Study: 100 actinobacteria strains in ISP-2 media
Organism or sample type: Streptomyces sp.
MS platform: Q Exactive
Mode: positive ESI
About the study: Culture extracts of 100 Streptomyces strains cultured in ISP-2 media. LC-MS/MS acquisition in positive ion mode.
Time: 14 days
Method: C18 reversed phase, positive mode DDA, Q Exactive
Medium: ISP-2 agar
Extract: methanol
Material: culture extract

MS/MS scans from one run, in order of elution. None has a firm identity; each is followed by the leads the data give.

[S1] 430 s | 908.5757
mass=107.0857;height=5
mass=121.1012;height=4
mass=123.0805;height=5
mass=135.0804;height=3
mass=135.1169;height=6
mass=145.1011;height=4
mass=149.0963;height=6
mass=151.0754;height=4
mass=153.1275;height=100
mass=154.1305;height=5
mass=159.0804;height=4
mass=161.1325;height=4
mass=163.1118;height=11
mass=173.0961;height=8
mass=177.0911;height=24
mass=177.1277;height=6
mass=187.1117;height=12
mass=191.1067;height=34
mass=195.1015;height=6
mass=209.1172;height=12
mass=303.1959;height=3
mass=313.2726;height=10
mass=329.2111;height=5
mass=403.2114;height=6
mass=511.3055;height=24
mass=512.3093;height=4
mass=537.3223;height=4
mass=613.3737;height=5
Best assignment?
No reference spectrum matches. No formula scored well. Small ions: 163.1118 C11H15O+, 153.1275 C10H17O+, 149.0963 C10H13O+, 135.1169 C10H15+, 107.0857 C8H11+.

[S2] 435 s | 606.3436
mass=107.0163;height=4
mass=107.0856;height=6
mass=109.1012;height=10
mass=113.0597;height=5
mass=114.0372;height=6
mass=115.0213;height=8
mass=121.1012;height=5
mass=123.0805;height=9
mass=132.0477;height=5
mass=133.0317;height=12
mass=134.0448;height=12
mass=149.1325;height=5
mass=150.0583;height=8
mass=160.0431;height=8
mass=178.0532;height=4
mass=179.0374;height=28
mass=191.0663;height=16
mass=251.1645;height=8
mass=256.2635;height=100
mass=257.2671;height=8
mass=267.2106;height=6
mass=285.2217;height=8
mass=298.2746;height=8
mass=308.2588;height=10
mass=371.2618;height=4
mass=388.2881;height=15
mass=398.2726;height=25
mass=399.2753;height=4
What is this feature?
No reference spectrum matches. No formula scored well. Small ions: 123.0805 C8H11O+, 113.0597 C6H9O2+, 109.1012 C8H13+, 107.0856 C8H11+.

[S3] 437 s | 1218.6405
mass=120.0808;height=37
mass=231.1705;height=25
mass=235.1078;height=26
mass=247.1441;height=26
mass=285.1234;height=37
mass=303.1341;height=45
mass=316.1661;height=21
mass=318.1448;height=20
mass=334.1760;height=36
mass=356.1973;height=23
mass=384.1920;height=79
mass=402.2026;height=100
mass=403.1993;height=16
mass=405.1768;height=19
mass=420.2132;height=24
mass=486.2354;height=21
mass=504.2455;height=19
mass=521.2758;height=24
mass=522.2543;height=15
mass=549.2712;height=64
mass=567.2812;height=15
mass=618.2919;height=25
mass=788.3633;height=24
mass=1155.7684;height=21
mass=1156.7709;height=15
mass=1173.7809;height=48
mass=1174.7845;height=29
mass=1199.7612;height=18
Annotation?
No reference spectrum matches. No formula scored well. Small ions: 120.0808 C8H10N+. Possible markers: 120.0808 (phenylalanine immonium).

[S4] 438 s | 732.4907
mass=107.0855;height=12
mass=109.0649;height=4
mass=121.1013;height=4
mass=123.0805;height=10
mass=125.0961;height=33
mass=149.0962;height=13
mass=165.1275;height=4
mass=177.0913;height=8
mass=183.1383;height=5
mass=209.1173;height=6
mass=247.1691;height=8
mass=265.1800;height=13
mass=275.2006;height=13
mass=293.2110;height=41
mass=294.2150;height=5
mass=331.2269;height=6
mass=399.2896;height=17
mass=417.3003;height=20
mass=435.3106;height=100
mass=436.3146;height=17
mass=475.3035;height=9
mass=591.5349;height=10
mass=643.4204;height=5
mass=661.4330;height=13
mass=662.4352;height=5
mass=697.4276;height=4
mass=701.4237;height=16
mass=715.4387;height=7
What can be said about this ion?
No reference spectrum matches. No formula scored well. Small ions: 149.0962 C10H13O+, 125.0961 C8H13O+, 123.0805 C8H11O+, 107.0855 C8H11+.

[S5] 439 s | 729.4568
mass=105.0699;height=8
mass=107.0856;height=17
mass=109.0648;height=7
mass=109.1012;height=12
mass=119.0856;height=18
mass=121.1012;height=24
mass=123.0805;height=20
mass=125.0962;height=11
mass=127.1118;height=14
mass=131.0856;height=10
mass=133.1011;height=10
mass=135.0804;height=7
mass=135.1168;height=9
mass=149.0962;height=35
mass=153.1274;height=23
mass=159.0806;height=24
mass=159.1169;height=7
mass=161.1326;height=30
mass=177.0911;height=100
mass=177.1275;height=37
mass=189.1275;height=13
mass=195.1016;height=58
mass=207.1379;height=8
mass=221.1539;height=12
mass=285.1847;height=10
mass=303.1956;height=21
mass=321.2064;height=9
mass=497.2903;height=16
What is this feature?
Likely formula C42H64O10 ([M+H]+, ion C42H65O10+).
Candidates for C42H64O10 [M+H]+, with the chance of each: CCC(C=CC(=O)C(C)C(O)C(C)C1OC(=O)C=CC=CC(C)C(C(C)C(O)C(C)C(=O)C=CC(CC)C(C)O)OC(=O)C=CC=CC1C)C(C)O: 0.48; not listed: 0.52
Peak formulas, by exact mass: 105.0699 C8H9+; 107.0856 C8H11+; 109.0648 C7H9O+; 109.1012 C8H13+; 119.0856 C9H11+; 121.1012 C9H13+; 123.0805 C8H11O+; 125.0962 C8H13O+; 127.1118 C8H15O+; 131.0856 C10H11+; 133.1011 C10H13+; 135.0804 C9H11O+; 135.1168 C10H15+; 149.0962 C10H13O+; 153.1274 C10H17O+; 159.0806 C11H11O+; 159.1169 C12H15+; 161.1326 C12H17+; 177.0911 C11H13O2+; 177.1275 C12H17O+; 189.1275 C13H17O+; 195.1016 C11H15O3+; 207.1379 C13H19O2+; 221.1539 C14H21O2+; 285.1847 C19H25O2+; 303.1956 C19H27O3+; 321.2064 C19H29O4+; 497.2903 C30H41O6+

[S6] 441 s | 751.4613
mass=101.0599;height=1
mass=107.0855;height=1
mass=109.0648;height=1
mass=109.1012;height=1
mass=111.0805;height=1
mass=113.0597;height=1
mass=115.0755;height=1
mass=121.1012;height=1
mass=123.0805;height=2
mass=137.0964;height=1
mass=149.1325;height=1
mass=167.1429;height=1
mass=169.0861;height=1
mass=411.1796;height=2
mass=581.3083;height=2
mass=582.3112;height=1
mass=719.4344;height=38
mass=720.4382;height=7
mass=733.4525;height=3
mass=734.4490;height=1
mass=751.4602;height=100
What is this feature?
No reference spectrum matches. Tentative formulas, best first: C39H68NaO12+ (score 0.61, explains 78%). If right, neutral C39H68O12, [M+Na]+. Under C39H68NaO12+: main product ions: 733.4525 C39H66NaO11+, 719.4344 C38H64NaO11+, 411.1796 C24H27O6+, 123.0805 C8H11O+. Mass differences fit CH4O to 719.4344.

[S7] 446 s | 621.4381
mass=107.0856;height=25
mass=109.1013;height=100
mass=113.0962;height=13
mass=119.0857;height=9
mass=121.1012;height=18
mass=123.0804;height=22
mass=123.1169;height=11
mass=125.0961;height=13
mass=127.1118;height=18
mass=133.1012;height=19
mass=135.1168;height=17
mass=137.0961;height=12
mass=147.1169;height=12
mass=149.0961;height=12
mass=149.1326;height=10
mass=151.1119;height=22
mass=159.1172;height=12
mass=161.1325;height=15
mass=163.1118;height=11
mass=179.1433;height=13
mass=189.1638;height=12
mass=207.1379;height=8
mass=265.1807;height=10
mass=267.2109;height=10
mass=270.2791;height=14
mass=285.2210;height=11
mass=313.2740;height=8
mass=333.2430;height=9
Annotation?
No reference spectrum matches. Tentative formulas, best first: C37H57N4O4+ (score 0.19, explains 100%). Small ions: 163.1118 C11H15O+, 161.1325 C12H17+, 159.1172 C12H15+, 151.1119 C10H15O+, 149.1326 C11H17+, 149.0961 C10H13O+, 147.1169 C11H15+, 137.0961 C9H13O+, 135.1168 C10H15+, 133.1012 C10H13+, 127.1118 C8H15O+, 125.0961 C8H13O+, 123.1169 C9H15+, 123.0804 C8H11O+, 121.1012 C9H13+, 119.0857 C9H11+, 113.0962 C7H13O+, 109.1013 C8H13+, 107.0856 C8H11+.

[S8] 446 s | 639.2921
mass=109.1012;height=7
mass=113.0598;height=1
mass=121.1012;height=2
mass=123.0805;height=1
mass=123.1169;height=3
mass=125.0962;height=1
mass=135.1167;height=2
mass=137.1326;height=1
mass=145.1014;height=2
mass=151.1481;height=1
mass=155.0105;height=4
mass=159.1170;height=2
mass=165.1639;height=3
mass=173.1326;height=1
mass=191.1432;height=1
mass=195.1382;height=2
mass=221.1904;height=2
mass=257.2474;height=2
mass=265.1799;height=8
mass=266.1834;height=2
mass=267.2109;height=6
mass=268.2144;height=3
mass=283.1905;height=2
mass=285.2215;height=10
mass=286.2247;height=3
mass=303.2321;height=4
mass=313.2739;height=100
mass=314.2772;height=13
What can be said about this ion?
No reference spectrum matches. Tentative formulas, best first: C34H43N2O10+ (score 0.11, explains 88%). Small ions: 109.1012 C8H13+.
